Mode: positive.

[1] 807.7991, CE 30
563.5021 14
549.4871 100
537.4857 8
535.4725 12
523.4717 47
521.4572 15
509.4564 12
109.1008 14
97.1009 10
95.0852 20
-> Small ions: 109.1008 C8H13+, 97.1009 C7H13+, 95.0852 C7H11+. Retention time: 1250 s.

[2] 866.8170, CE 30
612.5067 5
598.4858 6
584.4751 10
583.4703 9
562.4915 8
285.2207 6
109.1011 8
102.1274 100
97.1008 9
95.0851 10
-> Best ion formula, uncertain: C54H108NO6+. Confidence 0.78. Retention time: 1250 s.
Peaks: m/z 285.2207 C20H29O+; m/z 109.1011 C8H13+; m/z 97.1008 C7H13+; m/z 95.0851 C7H11+

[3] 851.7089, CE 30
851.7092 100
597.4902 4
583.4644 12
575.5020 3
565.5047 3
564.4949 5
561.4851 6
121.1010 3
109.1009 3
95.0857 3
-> The ion is C53H96NaO6+. Another ion of the same compound would help confirm this. The spectrum may be mixed. Retention time: 1250 s.

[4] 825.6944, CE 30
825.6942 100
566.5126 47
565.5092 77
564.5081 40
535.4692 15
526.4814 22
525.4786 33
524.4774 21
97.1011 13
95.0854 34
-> The ion is C51H94NaO6+. The spectrum may be mixed. Retention time: 1250 s.

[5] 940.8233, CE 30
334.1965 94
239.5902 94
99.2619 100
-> Best ion formula, uncertain: C60H108NO6+. What was isolated is the M+2 isotope of that ion. Retention time: 1250 s.

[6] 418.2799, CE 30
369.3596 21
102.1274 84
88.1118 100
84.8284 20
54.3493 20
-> Best ion formula, uncertain: C21H40NO7+. This scan alone may not settle the call. Confidence 0.81. Retention time: 1251 s.
Peaks: m/z 102.1274 C6H16N+; m/z 88.1118 C5H14N+

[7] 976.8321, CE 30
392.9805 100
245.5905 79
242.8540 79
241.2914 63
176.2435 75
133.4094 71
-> The ion is C63H110NO6+. This scan alone may not settle the call. Much of the strong signal is not assigned to this ion. Retention time: 1251 s.

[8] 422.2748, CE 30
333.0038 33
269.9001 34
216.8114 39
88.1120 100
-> Best ion formula, uncertain: C20H40NO8+. Another ion of the same compound would help confirm this. Much of the strong signal is not assigned to this ion. Retention time: 1251 s.

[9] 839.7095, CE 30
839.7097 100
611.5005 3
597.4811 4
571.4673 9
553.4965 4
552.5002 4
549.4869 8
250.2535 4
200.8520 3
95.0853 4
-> Best ion formula, uncertain: C52H96NaO6+. Retention time: 1251 s.
Peaks: m/z 839.7097 C52H96NaO6+ precursor; m/z 611.5005 C38H68NaO4+; m/z 571.4673 C35H64NaO4+; m/z 553.4965 C38H65O2+; m/z 549.4869 C35H65O4+; m/z 95.0853 C7H11+

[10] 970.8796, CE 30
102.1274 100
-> Best ion formula, uncertain: C62H116NO6+. Confidence 0.65. Retention time: 1252 s.

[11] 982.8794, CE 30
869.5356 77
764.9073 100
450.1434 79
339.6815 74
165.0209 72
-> Best ion formula, uncertain: C63H116NO6+. Much of the strong signal is not assigned to this ion. Retention time: 1252 s.

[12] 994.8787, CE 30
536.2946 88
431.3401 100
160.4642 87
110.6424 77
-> Best ion formula, uncertain: C64H116NO6+. This scan alone may not settle the call. Much of the strong signal is not assigned to this ion. Retention time: 1252 s.

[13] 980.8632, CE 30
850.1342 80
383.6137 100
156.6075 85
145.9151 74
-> Best ion formula, uncertain: C63H114NO6+. This scan alone may not settle the call. Much of the strong signal is not assigned to this ion. Retention time: 1252 s.

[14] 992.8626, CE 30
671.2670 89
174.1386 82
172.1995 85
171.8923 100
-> Best ion formula, uncertain: C64H114NO6+. This scan alone may not settle the call. Much of the strong signal is not assigned to this ion. Retention time: 1252 s.

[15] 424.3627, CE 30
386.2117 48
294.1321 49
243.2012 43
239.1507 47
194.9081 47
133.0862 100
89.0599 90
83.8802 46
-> Likely Laureth-5, CCCCCCCCCCCCOCCOCCOCCOCCOCCO or a close isomer (C22H46O6, [M+NH4]+). Retention time: 1253 s.

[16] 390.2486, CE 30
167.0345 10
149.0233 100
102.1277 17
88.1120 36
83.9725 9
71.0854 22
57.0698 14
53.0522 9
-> Small ions: 102.1277 C6H16N+, 88.1120 C5H14N+, 71.0854 C5H11+, 57.0698 C4H9+. Retention time: 1253 s.

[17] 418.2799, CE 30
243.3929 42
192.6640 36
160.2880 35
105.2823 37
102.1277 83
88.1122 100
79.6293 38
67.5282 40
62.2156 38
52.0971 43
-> Best ion formula, uncertain: C21H40NO7+. This scan alone may not settle the call. Much of the strong signal is not assigned to this ion. Retention time: 1253 s.

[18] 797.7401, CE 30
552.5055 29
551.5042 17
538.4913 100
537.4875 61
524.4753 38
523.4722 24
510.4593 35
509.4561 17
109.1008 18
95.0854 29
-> Best ion formula, uncertain: C49H98NO6+. What was isolated is the M+1 isotope of that ion. Retention time: 1253 s.

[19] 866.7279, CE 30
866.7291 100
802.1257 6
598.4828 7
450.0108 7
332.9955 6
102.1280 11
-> Best ion formula, uncertain: C54H98NaO6+. What was isolated is the M+1 isotope of that ion. The spectrum may be mixed. Retention time: 1253 s.

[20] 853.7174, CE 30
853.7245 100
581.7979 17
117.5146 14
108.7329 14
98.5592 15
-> Best ion formula, uncertain: C53H96NaO6+. What was isolated is the M+2 isotope of that ion. Retention time: 1253 s.

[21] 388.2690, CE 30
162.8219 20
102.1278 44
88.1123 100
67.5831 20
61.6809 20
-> Best ion formula, uncertain: C20H38NO6+. This scan alone may not settle the call. Confidence 0.88. Retention time: 1253 s.
Peaks: m/z 102.1278 C6H16N+; m/z 88.1123 C5H14N+

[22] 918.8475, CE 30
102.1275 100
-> Best ion formula, uncertain: C58H112NO6+. Confidence 0.71. Retention time: 1253 s.

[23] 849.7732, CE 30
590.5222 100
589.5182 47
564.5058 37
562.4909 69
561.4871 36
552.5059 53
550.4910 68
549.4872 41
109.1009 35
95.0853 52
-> The ion is C53H102NO6+. What was isolated is the M+1 isotope of that ion. Retention time: 1253 s.

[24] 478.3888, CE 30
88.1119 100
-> The ion is C29H52NO4+. Class: Steroids and steroid derivatives. Confidence 0.92. Retention time: 1254 s.
Peaks: m/z 88.1119 C5H14N+

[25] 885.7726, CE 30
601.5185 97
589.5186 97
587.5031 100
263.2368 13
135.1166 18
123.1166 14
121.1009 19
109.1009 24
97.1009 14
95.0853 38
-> Best ion formula, uncertain: C56H102NO6+. Retention time: 1254 s.

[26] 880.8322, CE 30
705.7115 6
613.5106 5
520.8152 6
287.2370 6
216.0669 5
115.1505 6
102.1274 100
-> Best ion formula, uncertain: C55H110NO6+. Confidence 0.86. Retention time: 1254 s.
Peaks: m/z 705.7115 C47H93O3+ (C8H17NO3 lost); m/z 287.2370 C20H31O+

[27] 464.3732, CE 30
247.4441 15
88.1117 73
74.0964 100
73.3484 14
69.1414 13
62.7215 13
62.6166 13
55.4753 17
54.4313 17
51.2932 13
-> The ion is C28H50NO4+. Confidence 0.97. Retention time: 1254 s.
Peaks: m/z 88.1117 C5H14N+; m/z 74.0964 C4H12N+

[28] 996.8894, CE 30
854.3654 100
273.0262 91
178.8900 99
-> Best ion formula, uncertain: C64H116NO6+. What was isolated is the M+2 isotope of that ion. Retention time: 1254 s.

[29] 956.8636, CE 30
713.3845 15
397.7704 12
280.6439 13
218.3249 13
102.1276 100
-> Best ion formula, uncertain: C61H114NO6+. Confidence 0.85. Retention time: 1255 s.

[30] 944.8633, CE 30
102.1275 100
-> Best ion formula, uncertain: C60H114NO6+. Confidence 0.65. Retention time: 1255 s.

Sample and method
Source: Caenorhabditis elegans
Mass spectrometer: Thermo Orbitrap ID-X Tribrid
Study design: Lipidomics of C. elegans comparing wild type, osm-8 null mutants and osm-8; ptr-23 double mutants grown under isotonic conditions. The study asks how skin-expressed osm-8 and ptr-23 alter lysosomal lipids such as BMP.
Sample: method: positive mode lipidomics, C18; material: whole worms (day 1 adults); medium: NGM plates with OP50, 51 mM NaCl; genotype: osm-8(dr170) ptr-23(dr180) double mutant; time: day 1 adult
Data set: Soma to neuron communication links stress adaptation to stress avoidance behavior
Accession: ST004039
